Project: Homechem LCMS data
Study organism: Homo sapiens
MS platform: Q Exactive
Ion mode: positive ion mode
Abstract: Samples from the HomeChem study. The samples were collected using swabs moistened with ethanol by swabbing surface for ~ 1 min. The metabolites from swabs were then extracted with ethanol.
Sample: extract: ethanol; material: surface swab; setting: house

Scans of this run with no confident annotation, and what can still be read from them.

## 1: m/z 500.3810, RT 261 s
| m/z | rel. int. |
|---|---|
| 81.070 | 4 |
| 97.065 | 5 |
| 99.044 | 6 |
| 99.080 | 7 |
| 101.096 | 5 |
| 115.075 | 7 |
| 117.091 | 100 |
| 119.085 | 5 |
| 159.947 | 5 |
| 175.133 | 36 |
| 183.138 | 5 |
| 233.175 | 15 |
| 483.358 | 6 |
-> Likely PPG (8), CC(O)COC(C)COC(C)COC(C)COC(C)COC(C)COC(C)COC(C)CO (C24H50O9, [M+NH4]+). Class: Organooxygen compounds. Estimated probability 0.75.
Assigned peaks: m/z 81.070 C6H9+; m/z 97.065 C6H9O+; m/z 99.044 C5H7O2+; m/z 99.080 C6H11O+; m/z 101.096 C6H13O+; m/z 115.075 C6H11O2+; m/z 117.091 C6H13O2+; m/z 119.085 C9H11+; m/z 175.133 C9H19O3+; m/z 183.138 C11H19O2+; m/z 233.175 C12H25O4+
Possible structures for C24H50O9 [M+NH4]+ (probability): PPG (8), CC(O)COC(C)COC(C)COC(C)COC(C)COC(C)COC(C)COC(C)CO, p=0.75; OCCCOCCCOCCCOCCCOCCCOCCCOCCCOCCCO, p=0.05; CC(O)COC(C)COC(C)COC(C)COCC(C)OCC(C)OCC(C)OCC(C)O, p=0.04; not listed, p=0.16

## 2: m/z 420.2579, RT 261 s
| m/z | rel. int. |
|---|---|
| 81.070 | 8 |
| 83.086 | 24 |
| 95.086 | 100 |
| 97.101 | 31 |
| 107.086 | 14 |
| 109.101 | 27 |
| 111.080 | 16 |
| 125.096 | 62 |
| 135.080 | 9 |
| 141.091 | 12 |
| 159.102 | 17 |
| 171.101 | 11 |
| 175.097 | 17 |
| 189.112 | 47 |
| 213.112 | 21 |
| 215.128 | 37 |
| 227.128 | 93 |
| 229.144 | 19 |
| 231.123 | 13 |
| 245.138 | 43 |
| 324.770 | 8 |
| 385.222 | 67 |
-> Ion formula probably C20H38NO8+.
Assigned peaks: m/z 81.070 C6H9+; m/z 83.086 C6H11+; m/z 95.086 C7H11+; m/z 97.101 C7H13+; m/z 107.086 C8H11+; m/z 109.101 C8H13+; m/z 111.080 C7H11O+; m/z 125.096 C8H13O+; m/z 135.080 C9H11O+; m/z 141.091 C8H13O2+; m/z 159.102 C8H15O3+; m/z 171.101 C9H15O3+; m/z 175.097 C8H15O4+; m/z 189.112 C9H17O4+; m/z 213.112 C11H17O4+; m/z 215.128 C11H19O4+; m/z 227.128 C12H19O4+; m/z 229.144 C12H21O4+; m/z 231.123 C11H19O5+; m/z 245.138 C12H21O5+; m/z 385.222 C20H33O7+ (H2O + NH3 lost)

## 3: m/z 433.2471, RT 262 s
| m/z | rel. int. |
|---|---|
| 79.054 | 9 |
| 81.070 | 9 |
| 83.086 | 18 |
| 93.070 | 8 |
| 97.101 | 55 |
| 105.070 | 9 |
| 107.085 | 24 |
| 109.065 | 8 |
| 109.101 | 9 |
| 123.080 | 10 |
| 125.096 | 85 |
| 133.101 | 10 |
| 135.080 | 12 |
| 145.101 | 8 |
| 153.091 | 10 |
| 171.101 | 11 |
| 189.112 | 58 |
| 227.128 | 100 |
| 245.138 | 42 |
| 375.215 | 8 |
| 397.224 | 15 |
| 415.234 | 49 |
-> Likely magnesium adduct ion: MgC18H39N3O5S+. Estimated probability 0.54.

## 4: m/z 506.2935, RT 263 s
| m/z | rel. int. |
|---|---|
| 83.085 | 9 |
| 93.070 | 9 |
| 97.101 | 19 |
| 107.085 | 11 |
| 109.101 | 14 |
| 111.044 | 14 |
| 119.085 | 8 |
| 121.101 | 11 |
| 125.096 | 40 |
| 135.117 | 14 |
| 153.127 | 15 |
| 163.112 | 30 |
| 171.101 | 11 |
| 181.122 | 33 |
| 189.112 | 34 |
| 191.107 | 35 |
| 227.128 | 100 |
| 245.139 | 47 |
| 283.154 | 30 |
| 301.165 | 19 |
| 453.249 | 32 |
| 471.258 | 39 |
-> Likely formula C24H40O10 ([M+NH4]+, ion C24H44NO10+). Estimated probability 0.88.
Assigned peaks: m/z 83.085 C6H11+; m/z 93.070 C7H9+; m/z 97.101 C7H13+; m/z 107.085 C8H11+; m/z 109.101 C8H13+; m/z 111.044 C6H7O2+; m/z 119.085 C9H11+; m/z 121.101 C9H13+; m/z 125.096 C8H13O+; m/z 135.117 C10H15+; m/z 153.127 C10H17O+; m/z 163.112 C11H15O+; m/z 171.101 C9H15O3+; m/z 181.122 C11H17O2+; m/z 189.112 C9H17O4+; m/z 191.107 C12H15O2+; m/z 227.128 C12H19O4+; m/z 245.139 C12H21O5+; m/z 283.154 C15H23O5+; m/z 301.165 C15H25O6+; m/z 453.249 C24H37O8+ (2 H2O + NH3 lost); m/z 471.258 C24H39O9+ (H2O + NH3 lost)

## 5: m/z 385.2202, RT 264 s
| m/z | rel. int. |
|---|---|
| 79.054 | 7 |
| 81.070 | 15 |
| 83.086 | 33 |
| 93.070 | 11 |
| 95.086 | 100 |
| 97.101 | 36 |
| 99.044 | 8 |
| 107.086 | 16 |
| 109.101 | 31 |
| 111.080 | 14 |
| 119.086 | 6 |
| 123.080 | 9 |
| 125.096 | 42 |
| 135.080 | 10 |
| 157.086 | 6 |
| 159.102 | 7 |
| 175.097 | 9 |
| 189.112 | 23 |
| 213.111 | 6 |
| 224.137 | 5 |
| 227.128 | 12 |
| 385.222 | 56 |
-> Ion formula probably C20H33O7+. This ion alone may not settle the call. Estimated probability 0.76.
Assigned peaks: m/z 79.054 C6H7+; m/z 81.070 C6H9+; m/z 83.086 C6H11+; m/z 93.070 C7H9+; m/z 95.086 C7H11+; m/z 97.101 C7H13+; m/z 99.044 C5H7O2+; m/z 107.086 C8H11+; m/z 109.101 C8H13+; m/z 111.080 C7H11O+; m/z 119.086 C9H11+; m/z 123.080 C8H11O+; m/z 125.096 C8H13O+; m/z 135.080 C9H11O+; m/z 157.086 C8H13O3+; m/z 159.102 C8H15O3+; m/z 175.097 C8H15O4+; m/z 189.112 C9H17O4+; m/z 213.111 C11H17O4+; m/z 227.128 C12H19O4+; m/z 385.222 precursor

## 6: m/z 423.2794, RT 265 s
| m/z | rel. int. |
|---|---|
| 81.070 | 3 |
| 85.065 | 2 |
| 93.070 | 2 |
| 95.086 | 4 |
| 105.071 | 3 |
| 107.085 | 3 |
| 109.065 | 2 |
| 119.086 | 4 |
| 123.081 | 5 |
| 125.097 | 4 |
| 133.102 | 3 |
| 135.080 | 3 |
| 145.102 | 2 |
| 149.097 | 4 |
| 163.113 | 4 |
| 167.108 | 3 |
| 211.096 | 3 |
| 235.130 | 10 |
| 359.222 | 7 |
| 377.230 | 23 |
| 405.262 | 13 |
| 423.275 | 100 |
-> Small ions: 163.113 C11H15O+, 149.097 C10H13O+, 145.102 C11H13+, 135.080 C9H11O+, 133.102 C10H13+, 125.097 C8H13O+, 123.081 C8H11O+, 119.086 C9H11+, 109.065 C7H9O+, 107.085 C8H11+, 95.086 C7H11+, 93.070 C7H9+, 85.065 C5H9O+, 81.070 C6H9+.

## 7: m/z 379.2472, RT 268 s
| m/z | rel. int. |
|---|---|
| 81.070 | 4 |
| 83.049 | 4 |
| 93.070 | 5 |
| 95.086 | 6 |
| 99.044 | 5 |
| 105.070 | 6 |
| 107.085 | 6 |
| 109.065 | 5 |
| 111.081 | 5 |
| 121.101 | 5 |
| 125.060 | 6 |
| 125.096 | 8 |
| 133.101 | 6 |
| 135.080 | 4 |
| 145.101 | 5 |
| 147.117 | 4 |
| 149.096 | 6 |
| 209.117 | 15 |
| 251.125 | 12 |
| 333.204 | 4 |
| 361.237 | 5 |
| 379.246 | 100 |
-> Likely formula C22H34O5 ([M+H]+, ion C22H35O5+). Estimated probability 0.81.
Assigned peaks: m/z 81.070 C6H9+; m/z 83.049 C5H7O+; m/z 93.070 C7H9+; m/z 95.086 C7H11+; m/z 99.044 C5H7O2+; m/z 105.070 C8H9+; m/z 107.085 C8H11+; m/z 109.065 C7H9O+; m/z 111.081 C7H11O+; m/z 121.101 C9H13+; m/z 125.060 C7H9O2+; m/z 125.096 C8H13O+; m/z 133.101 C10H13+; m/z 135.080 C9H11O+; m/z 145.101 C11H13+; m/z 147.117 C11H15+; m/z 149.096 C10H13O+; m/z 209.117 C12H17O3+; m/z 361.237 C22H33O4+ (H2O lost); m/z 379.246 precursor

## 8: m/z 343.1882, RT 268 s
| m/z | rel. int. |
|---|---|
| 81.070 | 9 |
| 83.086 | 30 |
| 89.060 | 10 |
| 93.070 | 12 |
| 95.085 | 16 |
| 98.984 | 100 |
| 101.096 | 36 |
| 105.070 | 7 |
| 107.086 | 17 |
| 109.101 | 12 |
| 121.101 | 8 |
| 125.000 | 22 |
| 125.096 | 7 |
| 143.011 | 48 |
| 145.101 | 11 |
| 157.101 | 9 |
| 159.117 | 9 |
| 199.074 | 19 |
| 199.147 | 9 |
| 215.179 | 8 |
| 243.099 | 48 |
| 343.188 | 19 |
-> Tentatively bis(2-butoxyethyl) 2-hydroxyethyl phosphate, CCCCOCCOP(=O)(OCCO)OCCOCCCC (C14H31O7P, [M+H]+). Class: Organic phosphoric acids and derivatives. Estimated probability 0.57.
Assigned peaks: m/z 81.070 C6H9+; m/z 83.086 C6H11+; m/z 89.060 C4H9O2+; m/z 93.070 C7H9+; m/z 95.085 C7H11+; m/z 98.984 H4O4P+; m/z 101.096 C6H13O+; m/z 105.070 C8H9+; m/z 107.086 C8H11+; m/z 109.101 C8H13+; m/z 121.101 C9H13+; m/z 125.000 C2H6O4P+; m/z 125.096 C8H13O+; m/z 143.011 C2H8O5P+; m/z 145.101 C11H13+; m/z 157.101 C12H13+; m/z 159.117 C12H15+; m/z 199.074 C6H16O5P+; m/z 243.099 C8H20O6P+; m/z 343.188 precursor
Possible structures for C14H31O7P [M+H]+ (probability): bis(2-butoxyethyl) 2-hydroxyethyl phosphate, CCCCOCCOP(=O)(OCCO)OCCOCCCC, p=0.57; CCCCOCCOCCOP(=O)(O)OCCOCCCC (in silico), p=0.05; not listed, p=0.38

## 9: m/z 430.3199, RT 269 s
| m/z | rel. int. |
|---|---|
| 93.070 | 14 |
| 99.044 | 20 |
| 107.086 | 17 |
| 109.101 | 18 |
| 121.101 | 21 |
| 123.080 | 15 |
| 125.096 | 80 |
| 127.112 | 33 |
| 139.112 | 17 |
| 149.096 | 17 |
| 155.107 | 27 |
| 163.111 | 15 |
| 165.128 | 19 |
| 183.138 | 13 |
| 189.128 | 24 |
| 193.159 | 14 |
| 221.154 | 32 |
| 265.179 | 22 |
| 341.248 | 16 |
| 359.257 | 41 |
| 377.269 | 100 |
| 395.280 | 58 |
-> Small ions: 165.128 C11H17O+, 155.107 C9H15O2+, 139.112 C9H15O+, 125.096 C8H13O+, 121.101 C9H13+, 109.101 C8H13+, 107.086 C8H11+, 99.044 C5H7O2+, 93.070 C7H9+.

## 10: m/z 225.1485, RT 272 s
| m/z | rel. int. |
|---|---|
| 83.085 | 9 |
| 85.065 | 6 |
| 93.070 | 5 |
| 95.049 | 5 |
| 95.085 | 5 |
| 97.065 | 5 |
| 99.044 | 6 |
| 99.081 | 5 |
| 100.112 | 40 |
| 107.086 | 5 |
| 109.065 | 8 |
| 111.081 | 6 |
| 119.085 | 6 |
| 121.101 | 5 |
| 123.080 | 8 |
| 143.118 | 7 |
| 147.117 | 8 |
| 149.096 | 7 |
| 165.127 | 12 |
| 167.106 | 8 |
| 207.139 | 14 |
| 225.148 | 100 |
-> Likely formula C13H20O3 ([M+H]+, ion C13H21O3+). Estimated probability 0.74.
Assigned peaks: m/z 83.085 C6H11+; m/z 85.065 C5H9O+; m/z 93.070 C7H9+; m/z 95.049 C6H7O+; m/z 95.085 C7H11+; m/z 97.065 C6H9O+; m/z 99.044 C5H7O2+; m/z 99.081 C6H11O+; m/z 107.086 C8H11+; m/z 109.065 C7H9O+; m/z 111.081 C7H11O+; m/z 119.085 C9H11+; m/z 121.101 C9H13+; m/z 123.080 C8H11O+; m/z 147.117 C11H15+ (C2H6O3 lost); m/z 149.096 C10H13O+ (C3H8O2 lost); m/z 165.127 C11H17O+ (C2H4O2 lost); m/z 167.106 C10H15O2+ (C3H6O lost); m/z 207.139 C13H19O2+ (H2O lost); m/z 225.148 precursor

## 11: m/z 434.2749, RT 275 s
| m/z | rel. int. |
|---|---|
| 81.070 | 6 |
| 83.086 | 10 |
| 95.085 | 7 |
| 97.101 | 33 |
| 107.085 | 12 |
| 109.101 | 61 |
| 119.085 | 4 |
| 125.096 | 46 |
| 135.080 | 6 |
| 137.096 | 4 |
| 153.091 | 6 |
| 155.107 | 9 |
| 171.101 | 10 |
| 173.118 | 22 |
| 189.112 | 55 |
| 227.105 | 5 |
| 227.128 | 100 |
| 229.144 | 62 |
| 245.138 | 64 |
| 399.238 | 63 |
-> Likely formula C21H36O8 ([M+NH4]+, ion C21H40NO8+). Estimated probability 0.98.
Assigned peaks: m/z 81.070 C6H9+; m/z 83.086 C6H11+; m/z 95.085 C7H11+; m/z 97.101 C7H13+; m/z 107.085 C8H11+; m/z 109.101 C8H13+; m/z 119.085 C9H11+; m/z 125.096 C8H13O+; m/z 135.080 C9H11O+; m/z 137.096 C9H13O+; m/z 153.091 C9H13O2+; m/z 155.107 C9H15O2+; m/z 171.101 C9H15O3+; m/z 173.118 C9H17O3+; m/z 189.112 C9H17O4+; m/z 227.128 C12H19O4+; m/z 229.144 C12H21O4+; m/z 245.138 C12H21O5+; m/z 399.238 C21H35O7+ (H2O + NH3 lost)

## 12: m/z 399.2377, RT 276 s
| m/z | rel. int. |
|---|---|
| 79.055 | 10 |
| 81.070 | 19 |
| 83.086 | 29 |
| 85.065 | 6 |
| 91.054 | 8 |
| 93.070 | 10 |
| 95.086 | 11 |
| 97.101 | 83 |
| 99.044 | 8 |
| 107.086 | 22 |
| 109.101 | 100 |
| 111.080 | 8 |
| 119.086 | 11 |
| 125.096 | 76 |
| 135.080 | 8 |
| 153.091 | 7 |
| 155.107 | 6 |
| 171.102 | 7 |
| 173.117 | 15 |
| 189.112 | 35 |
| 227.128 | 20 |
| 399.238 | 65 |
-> Likely formula C21H34O7 ([M+H]+, ion C21H35O7+). Estimated probability 0.74.
Assigned peaks: m/z 79.055 C6H7+; m/z 81.070 C6H9+; m/z 83.086 C6H11+; m/z 85.065 C5H9O+; m/z 91.054 C7H7+; m/z 93.070 C7H9+; m/z 95.086 C7H11+; m/z 97.101 C7H13+; m/z 99.044 C5H7O2+; m/z 107.086 C8H11+; m/z 109.101 C8H13+; m/z 111.080 C7H11O+; m/z 119.086 C9H11+; m/z 125.096 C8H13O+; m/z 135.080 C9H11O+; m/z 153.091 C9H13O2+; m/z 155.107 C9H15O2+; m/z 171.102 C9H15O3+; m/z 173.117 C9H17O3+; m/z 189.112 C9H17O4+; m/z 227.128 C12H19O4+; m/z 399.238 precursor

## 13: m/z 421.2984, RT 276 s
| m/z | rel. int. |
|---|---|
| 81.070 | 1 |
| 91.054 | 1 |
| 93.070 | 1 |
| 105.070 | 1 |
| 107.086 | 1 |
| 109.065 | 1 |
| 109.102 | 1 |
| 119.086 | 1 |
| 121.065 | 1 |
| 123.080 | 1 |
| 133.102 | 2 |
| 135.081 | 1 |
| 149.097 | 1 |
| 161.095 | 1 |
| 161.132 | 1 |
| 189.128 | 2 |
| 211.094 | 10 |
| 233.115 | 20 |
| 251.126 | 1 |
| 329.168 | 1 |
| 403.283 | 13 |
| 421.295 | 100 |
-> Small ions: 149.097 C10H13O+, 135.081 C9H11O+, 133.102 C10H13+, 121.065 C8H9O+, 119.086 C9H11+, 109.102 C8H13+, 109.065 C7H9O+, 107.086 C8H11+, 105.070 C8H9+.

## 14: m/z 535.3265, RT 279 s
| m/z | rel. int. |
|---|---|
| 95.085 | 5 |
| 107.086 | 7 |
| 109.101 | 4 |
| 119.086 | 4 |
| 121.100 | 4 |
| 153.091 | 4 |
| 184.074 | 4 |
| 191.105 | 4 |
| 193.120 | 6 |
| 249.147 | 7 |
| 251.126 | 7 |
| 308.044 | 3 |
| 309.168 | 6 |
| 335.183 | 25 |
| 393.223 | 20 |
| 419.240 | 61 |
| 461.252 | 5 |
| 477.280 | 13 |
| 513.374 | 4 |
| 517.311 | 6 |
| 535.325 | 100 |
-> Ion formula probably C28H48NaO8+. This scan alone may not settle the call. Estimated probability 0.55.
Assigned peaks: m/z 95.085 C7H11+; m/z 107.086 C8H11+; m/z 109.101 C8H13+; m/z 119.086 C9H11+; m/z 121.100 C9H13+; m/z 153.091 C9H13O2+; m/z 191.105 C10H16NaO2+; m/z 193.120 C10H18NaO2+; m/z 249.147 C13H22NaO3+; m/z 251.126 C12H20NaO4+; m/z 309.168 C15H26NaO5+; m/z 335.183 C17H28NaO5+; m/z 419.240 C22H36NaO6+; m/z 461.252 C24H38NaO7+ (C4H10O lost); m/z 535.325 precursor

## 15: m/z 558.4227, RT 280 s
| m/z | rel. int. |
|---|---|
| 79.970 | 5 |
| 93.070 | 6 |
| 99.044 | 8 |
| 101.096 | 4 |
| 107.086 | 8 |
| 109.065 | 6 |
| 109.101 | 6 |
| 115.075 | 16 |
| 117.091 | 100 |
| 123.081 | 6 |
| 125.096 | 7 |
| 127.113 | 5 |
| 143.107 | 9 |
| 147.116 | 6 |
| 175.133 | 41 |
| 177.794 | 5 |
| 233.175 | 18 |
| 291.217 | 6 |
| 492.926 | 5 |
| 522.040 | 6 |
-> Likely PPG (9), CC(O)COC(C)COC(C)COC(C)COC(C)COC(C)COC(C)COC(C)COC(C)CO (C27H56O10, [M+NH4]+). This scan alone may not settle the call. Estimated probability 0.73.
Assigned peaks: m/z 93.070 C7H9+; m/z 99.044 C5H7O2+; m/z 101.096 C6H13O+; m/z 107.086 C8H11+; m/z 109.065 C7H9O+; m/z 109.101 C8H13+; m/z 115.075 C6H11O2+; m/z 117.091 C6H13O2+; m/z 123.081 C8H11O+; m/z 125.096 C8H13O+; m/z 127.113 C8H15O+; m/z 143.107 C8H15O2+; m/z 147.116 C11H15+; m/z 175.133 C9H19O3+; m/z 233.175 C12H25O4+; m/z 291.217 C15H31O5+
Possible structures for C27H56O10 [M+NH4]+ (probability): PPG (9), CC(O)COC(C)COC(C)COC(C)COC(C)COC(C)COC(C)COC(C)COC(C)CO, p=0.73; not listed, p=0.27
